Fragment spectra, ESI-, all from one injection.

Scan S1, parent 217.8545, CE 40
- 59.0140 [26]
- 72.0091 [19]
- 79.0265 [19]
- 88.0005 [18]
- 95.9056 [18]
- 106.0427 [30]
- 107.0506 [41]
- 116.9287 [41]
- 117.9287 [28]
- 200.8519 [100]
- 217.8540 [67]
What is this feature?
Likely inorganic or metal-containing ion. The spectrum may be mixed. Eluted at 1.8 min.

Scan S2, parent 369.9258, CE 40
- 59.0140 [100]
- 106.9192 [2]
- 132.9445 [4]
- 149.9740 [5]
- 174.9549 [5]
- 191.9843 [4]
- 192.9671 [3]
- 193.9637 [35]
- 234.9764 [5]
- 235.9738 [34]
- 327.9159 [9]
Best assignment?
Likely inorganic or metal-containing ion. Eluted at 1.8 min.

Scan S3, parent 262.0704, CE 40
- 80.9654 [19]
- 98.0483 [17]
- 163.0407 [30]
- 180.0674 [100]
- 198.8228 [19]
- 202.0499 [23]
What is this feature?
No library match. Formula candidates: C11H11F3NO3-, score 0.13. Losses from the precursor: C2H4O2 to 202.0499. Eluted at 1.9 min.

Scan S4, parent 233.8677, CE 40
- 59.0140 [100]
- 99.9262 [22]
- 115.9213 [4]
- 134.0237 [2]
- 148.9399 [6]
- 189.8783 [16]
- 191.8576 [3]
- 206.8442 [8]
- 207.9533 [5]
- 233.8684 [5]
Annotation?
Likely inorganic or metal-containing ion. Eluted at 1.9 min.

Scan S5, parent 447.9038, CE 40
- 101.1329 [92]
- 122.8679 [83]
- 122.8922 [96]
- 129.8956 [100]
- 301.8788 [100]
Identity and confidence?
Likely inorganic or metal-containing ion. Eluted at 1.9 min.

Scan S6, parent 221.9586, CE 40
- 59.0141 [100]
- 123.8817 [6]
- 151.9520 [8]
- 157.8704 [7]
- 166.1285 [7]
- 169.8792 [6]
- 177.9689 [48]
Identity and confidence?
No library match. Formula: undetermined. Losses from the precursor: CO2 to 177.9689. Eluted at 1.9 min.

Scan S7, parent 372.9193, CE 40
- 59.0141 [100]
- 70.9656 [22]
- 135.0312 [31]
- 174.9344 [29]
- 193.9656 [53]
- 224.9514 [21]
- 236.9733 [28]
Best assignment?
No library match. Formula: undetermined. Eluted at 1.9 min.

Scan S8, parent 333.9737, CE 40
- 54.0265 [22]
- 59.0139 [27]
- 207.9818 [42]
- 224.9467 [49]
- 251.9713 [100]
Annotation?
Likely inorganic or metal-containing ion. Eluted at 1.9 min.

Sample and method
Organism or sample type: Mus musculus
MS platform: Thermo Q Exactive HF hybrid Orbitrap
Genotype: FMR1 knockout
Material: anterior cingulate cortex
Sample: chromatography: Reversed phase; Thermo Hypersil GOLD aQ (100 x 2.1mm,1.9um); treatment: KO; sample source: Anterior Cingulate Cortex
Data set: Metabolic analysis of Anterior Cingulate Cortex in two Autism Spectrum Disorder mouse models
